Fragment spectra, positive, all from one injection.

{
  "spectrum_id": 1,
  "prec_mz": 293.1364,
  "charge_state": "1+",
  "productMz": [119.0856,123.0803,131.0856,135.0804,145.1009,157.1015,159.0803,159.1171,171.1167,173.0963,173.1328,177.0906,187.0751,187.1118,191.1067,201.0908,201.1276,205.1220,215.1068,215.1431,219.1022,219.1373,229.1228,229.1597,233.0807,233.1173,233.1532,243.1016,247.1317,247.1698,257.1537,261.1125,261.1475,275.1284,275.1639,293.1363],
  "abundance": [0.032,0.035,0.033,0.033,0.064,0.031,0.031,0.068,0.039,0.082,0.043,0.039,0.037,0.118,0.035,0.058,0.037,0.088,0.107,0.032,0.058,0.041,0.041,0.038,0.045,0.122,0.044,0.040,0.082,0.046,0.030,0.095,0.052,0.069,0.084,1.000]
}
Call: Losses from the precursor: CH2O2 to 247.1317, C2H2O3 to 219.1373. Fragments with one fitting formula: 171.1167 C13H15+, 157.1015 C12H13+, 145.1009 C11H13+, 135.0804 C9H11O+, 131.0856 C10H11+, 123.0803 C8H11O+, 119.0856 C9H11+. Retention time: 439 s.

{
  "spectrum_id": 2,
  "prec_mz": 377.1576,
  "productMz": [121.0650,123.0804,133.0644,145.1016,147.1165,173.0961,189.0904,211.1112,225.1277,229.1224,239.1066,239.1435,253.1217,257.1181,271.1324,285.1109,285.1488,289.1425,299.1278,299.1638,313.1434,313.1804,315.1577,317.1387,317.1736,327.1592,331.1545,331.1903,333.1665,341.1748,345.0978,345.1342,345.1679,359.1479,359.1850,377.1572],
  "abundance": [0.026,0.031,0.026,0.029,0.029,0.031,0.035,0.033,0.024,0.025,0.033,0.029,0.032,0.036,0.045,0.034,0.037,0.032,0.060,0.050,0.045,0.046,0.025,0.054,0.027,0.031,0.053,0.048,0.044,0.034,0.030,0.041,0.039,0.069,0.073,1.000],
  "ion": ["C8H9O+","C8H11O+","C9H9O+","C11H13+","C11H15+","C12H13O+","C12H13O2+","C15H15O+","C16H17O+","C15H17O2+","C16H15O2+","C17H19O+","C17H17O2+","C16H17O3+","C17H19O3+","","C18H21O3+ loss of C2H4O4","C17H21O4+ loss of C3H4O3","C18H19O4+ loss of C2H6O3","C19H23O3+ loss of CH2O4","C19H21O4+ loss of CH2O2 + H2O","","","C18H21O5+ loss of C2H4O2","","","C19H23O5+ loss of CH2O2","","","","","C19H21O6+ loss of CH4O","","C20H23O6+ loss of H2O","","C20H25O7+ precursor"]
}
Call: Composition C20H25O7+; not identified further. Confidence 1.00. Retention time: 441 s.

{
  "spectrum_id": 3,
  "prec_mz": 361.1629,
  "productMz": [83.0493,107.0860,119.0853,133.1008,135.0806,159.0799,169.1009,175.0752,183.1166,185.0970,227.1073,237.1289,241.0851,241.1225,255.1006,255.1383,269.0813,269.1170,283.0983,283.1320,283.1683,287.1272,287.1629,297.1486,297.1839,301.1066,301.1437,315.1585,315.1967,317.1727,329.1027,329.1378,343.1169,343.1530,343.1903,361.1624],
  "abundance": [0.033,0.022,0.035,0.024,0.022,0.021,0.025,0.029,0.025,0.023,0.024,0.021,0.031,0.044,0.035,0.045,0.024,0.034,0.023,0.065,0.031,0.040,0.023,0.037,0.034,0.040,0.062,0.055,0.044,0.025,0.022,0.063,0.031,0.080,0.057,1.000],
  "ion": ["C5H7O+","C8H11+","C9H11+","C10H13+","C9H11O+","C11H11O+","C13H13+","C11H11O2+","C14H15+","C13H13O+","C15H15O2+","","C15H13O3+","C16H17O2+","C16H15O3+","C17H19O2+","","C17H17O3+ loss of C3H8O3","","C18H19O3+ loss of C2H6O3","C19H23O2+ loss of CH2O4","C17H19O4+ loss of C3H6O2","","C19H21O3+ loss of CH2O2 + H2O","","C17H17O5+ loss of C3H8O","C18H21O4+ loss of C2H4O2","C19H23O4+ loss of CH2O2","","","","C19H21O5+ loss of CH4O","","C20H23O5+ loss of H2O","","C20H25O6+ precursor"]
}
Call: C20H25O6+; most likely C20H24O6 as [M+H]+. No structure assigned. Confidence 0.73. Retention time: 441 s.

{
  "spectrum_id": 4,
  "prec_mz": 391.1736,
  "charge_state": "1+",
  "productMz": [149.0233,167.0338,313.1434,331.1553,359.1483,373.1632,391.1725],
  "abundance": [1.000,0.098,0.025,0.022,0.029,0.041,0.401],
  "ion": ["C8H5O3+","C8H7O4+","","","","","C21H27O7+ precursor"]
}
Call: Tentative composition C21H27O7+. This scan alone may not settle the call. Confidence 0.66. Retention time: 442 s.
Chance of each structure for C21H26O7 [M+H]+: Salvinorin B, COC(=O)C1CC(O)C(=O)C2C1(C)CCC1C(=O)OC(c3ccoc3)CC12C 0.41 | something else 0.59

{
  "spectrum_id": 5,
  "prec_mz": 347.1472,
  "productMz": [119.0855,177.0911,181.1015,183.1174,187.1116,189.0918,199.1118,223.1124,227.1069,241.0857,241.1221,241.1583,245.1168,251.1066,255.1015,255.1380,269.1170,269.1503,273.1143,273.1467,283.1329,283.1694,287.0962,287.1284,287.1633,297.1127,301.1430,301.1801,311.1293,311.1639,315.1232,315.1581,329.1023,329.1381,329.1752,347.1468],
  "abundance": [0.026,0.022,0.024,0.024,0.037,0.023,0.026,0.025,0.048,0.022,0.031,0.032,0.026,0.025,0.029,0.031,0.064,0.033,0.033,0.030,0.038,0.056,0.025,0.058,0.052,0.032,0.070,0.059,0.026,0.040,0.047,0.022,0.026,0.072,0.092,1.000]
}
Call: Losses from the precursor: CH2O2 to 301.1430, C2H2O3 to 273.1467. Fragments with one fitting formula: 119.0855 C9H11+. Retention time: 442 s.

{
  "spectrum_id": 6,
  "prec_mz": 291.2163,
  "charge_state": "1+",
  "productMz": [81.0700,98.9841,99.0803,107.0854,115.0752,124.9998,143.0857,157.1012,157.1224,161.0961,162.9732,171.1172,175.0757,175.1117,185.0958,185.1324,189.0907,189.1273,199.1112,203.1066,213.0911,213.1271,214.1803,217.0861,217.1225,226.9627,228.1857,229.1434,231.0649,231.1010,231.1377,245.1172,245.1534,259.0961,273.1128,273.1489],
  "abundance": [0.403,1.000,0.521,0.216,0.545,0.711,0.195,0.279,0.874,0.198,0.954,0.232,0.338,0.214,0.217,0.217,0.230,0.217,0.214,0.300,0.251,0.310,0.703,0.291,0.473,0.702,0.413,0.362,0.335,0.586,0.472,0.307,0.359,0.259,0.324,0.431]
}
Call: Tentative composition C15H31O5+. This scan alone may not settle the call. Much of the strong signal is not assigned to this ion. Retention time: 444 s.

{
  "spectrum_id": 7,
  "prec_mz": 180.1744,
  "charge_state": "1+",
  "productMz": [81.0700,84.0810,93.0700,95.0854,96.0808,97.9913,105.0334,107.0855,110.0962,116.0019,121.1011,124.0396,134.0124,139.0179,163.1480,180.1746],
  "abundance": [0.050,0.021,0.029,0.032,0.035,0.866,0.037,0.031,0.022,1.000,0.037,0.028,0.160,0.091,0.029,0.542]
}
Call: Composition C12H22N+; not identified further. This scan alone may not settle the call. Much of the strong signal is not assigned to this ion. Retention time: 446 s.

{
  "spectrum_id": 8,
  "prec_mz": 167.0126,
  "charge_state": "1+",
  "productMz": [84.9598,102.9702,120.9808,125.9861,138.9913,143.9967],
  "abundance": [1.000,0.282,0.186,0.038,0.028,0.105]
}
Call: Reads as inorganic or metal-containing ion. Confidence 0.80. Retention time: 447 s.

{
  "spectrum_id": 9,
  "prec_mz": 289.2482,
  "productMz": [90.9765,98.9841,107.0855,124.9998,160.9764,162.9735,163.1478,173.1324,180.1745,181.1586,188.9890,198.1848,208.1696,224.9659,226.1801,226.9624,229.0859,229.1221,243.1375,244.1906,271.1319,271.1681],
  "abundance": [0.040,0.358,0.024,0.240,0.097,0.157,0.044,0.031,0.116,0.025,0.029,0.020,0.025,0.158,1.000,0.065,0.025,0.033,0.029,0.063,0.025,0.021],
  "ion": ["","","","","","","C12H19+","","C12H22N+","","","","","","C13H24NO2+ loss of C2H9NO","","","","","C13H26NO3+ loss of C2H7N","",""]
}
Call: Tentative composition C15H33N2O3+. This ion alone may not settle the call. Confidence 0.60. Retention time: 447 s.

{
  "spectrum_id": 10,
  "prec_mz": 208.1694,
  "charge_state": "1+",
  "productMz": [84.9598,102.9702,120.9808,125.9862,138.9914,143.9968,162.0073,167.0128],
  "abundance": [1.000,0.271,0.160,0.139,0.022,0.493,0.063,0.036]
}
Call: Tentative composition C13H22NO+. This scan alone may not settle the call. Much of the strong signal is not assigned to this ion. Retention time: 447 s.

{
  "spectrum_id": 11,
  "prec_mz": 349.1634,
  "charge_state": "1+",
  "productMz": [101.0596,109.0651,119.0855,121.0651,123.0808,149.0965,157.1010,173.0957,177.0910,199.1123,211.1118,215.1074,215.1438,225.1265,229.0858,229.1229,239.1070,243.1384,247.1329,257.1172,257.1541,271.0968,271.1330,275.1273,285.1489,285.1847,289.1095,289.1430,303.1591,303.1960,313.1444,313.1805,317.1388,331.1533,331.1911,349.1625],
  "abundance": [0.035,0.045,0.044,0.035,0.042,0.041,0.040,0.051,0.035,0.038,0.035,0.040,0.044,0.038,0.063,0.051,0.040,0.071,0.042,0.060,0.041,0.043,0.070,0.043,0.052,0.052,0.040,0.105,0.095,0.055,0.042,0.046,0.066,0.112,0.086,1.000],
  "ion": ["C5H9O2+","C7H9O+","C9H11+","C8H9O+","C8H11O+","C10H13O+","C12H13+","C12H13O+","C11H13O2+","C14H15O+","C15H15O+","C14H15O2+","C15H19O+","C16H17O+","C14H13O3+","C15H17O2+","C16H15O2+","C16H19O2+","C15H19O3+","C16H17O3+ loss of C3H8O3","C17H21O2+ loss of C2H4O4","C16H15O4+ loss of C3H10O2","C17H19O3+ loss of C2H6O3","C16H19O4+ loss of C3H6O2","C18H21O3+ loss of CH2O2 + H2O","","","C17H21O4+ loss of C2H4O2","C18H23O4+ loss of CH2O2","","","","C18H21O5+ loss of CH4O","C19H23O5+ loss of H2O","","C19H25O6+ precursor"]
}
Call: Composition C19H25O6+; not identified further. This scan alone may not settle the call. Confidence 0.95. Retention time: 448 s.

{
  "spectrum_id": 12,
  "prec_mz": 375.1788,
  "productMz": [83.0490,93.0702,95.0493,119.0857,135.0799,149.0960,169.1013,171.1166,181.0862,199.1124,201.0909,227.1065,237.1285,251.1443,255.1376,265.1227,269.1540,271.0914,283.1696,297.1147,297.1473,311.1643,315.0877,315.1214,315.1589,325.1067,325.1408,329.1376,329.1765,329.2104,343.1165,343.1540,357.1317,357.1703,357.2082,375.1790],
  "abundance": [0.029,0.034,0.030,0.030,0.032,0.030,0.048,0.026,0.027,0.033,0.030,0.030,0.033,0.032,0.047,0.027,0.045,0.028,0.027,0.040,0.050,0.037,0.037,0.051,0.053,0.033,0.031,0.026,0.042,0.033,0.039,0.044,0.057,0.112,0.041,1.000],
  "ion": ["C5H7O+","C7H9+","C6H7O+","C9H11+","C9H11O+","C10H13O+","C13H13+","C13H15+","C10H13O3+","C14H15O+","C13H13O2+","C15H15O2+","","","C17H19O2+","C18H17O2+","C18H21O2+","","C19H23O2+ loss of C2H4O4","","","C20H23O3+ loss of CH2O2 + H2O","","","C19H23O4+ loss of C2H4O2","","","C19H21O5+ loss of C2H6O","","","","C20H23O5+ loss of CH4O","","C21H25O5+ loss of H2O","","C21H27O6+ precursor"]
}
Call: Composition C21H27O6+; not identified further. This scan alone may not settle the call. Confidence 0.92. Retention time: 453 s.
Chance of each structure for C21H26O6 [M+H]+: COC1=C(C)C2=CC(=O)OC3CC4C(C)CC(O)C(=O)C4(C)C(C1=O)C23C 0.10 | COC1=C(C)C2CC(=O)OC3CC4C5CC5C(O)C(=O)C4(C)C(C1=O)C32C 0.03 | something else 0.87

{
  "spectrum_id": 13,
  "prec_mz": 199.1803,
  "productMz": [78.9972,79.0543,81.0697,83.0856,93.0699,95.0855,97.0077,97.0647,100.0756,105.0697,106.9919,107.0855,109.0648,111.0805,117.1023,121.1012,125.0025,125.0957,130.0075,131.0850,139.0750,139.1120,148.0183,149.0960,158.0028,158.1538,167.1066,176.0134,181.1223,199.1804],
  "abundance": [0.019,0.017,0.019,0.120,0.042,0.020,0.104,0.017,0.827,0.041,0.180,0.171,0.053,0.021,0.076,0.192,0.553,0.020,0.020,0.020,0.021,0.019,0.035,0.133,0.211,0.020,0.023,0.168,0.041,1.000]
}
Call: C11H23N2O+; most likely C11H22N2O as [M+H]+. No structure assigned. Retention time: 453 s.

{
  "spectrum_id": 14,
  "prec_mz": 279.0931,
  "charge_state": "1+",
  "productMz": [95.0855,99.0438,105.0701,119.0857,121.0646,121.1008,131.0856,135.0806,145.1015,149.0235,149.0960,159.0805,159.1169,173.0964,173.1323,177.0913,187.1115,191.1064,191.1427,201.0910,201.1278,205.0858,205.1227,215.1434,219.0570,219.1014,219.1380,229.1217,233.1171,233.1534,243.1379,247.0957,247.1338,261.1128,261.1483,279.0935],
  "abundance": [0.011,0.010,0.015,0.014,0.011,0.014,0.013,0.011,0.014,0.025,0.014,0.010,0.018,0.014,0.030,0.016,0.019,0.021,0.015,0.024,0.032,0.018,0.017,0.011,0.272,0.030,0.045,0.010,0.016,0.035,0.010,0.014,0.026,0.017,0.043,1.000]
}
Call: Composition C18H16OP+; not identified further. Retention time: 456 s.

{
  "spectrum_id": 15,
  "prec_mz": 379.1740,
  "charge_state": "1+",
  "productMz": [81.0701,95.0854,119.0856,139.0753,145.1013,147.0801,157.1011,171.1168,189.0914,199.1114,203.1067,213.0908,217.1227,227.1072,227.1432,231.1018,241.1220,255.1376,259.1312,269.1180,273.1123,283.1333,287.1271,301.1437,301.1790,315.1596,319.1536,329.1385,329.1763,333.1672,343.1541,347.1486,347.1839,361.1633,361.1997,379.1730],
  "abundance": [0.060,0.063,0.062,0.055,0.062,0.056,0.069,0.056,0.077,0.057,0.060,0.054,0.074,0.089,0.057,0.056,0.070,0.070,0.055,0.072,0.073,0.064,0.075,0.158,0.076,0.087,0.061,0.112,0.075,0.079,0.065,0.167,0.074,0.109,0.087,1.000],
  "ion": ["C6H9+","C7H11+","C9H11+","C8H11O2+","C11H13+","C10H11O+","C12H13+","C13H15+","C12H13O2+","C14H15O+","C13H15O2+","C14H13O2+","C14H17O2+","C15H15O2+","C16H19O+","C14H15O3+","C16H17O2+","C17H19O2+","","C17H17O3+","C16H17O4+","C18H19O3+ loss of C2H8O4","C17H19O4+ loss of C3H8O3","C18H21O4+ loss of C2H6O3","C19H25O3+ loss of CH2O4","C19H23O4+ loss of CH2O2 + H2O","C18H23O5+ loss of C2H4O2","C19H21O5+ loss of CH6O2","","","C20H23O5+ loss of 2 H2O","C19H23O6+ loss of CH4O","","","","C20H27O7+ precursor"]
}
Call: C20H27O7+; most likely C20H26O7 as [M+H]+. No structure assigned. Confidence 0.83. Retention time: 456 s.

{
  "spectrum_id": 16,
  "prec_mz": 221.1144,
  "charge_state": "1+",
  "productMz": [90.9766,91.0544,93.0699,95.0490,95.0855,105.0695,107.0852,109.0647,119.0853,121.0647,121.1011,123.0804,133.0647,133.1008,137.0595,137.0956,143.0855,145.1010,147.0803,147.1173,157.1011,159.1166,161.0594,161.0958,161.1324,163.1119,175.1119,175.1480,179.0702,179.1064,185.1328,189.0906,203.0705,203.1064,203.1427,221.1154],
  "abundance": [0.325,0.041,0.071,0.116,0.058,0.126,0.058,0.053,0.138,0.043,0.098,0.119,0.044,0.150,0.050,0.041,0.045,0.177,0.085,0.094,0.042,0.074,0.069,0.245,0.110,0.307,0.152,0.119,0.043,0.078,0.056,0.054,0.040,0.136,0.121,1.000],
  "ion": ["","C7H7+","C7H9+","C6H7O+","C7H11+","C8H9+","C8H11+","C7H9O+","C9H11+","C8H9O+","C9H13+","C8H11O+ loss of C3H7NaO2","C9H9O+ loss of C2H9NaO2","C10H13+ loss of CH5NaO3","C8H9O2+ loss of C3H9NaO","C9H13O+ loss of C2H5NaO2","C11H11+ loss of H7NaO3","C11H13+ loss of H5NaO3","C10H11O+ loss of CH7NaO2","C11H15+ loss of H3NaO3","","","","C11H13O+ loss of H5NaO2","","C11H15O+ loss of H3NaO2","","","","C11H15O2+ loss of H3NaO","","","","","","C11H18NaO3+ precursor"]
}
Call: C11H18NaO3+; most likely C11H18O3 as [M+Na]+. No structure assigned. Confidence 0.78. Retention time: 456 s.

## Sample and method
Source given for the study: environmental samples
MS platform: Q Exactive
Material: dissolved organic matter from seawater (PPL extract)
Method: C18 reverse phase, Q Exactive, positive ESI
Extract: solid phase extraction (PPL), methanol
Dataset: Lab ETNP 2017 and 2018
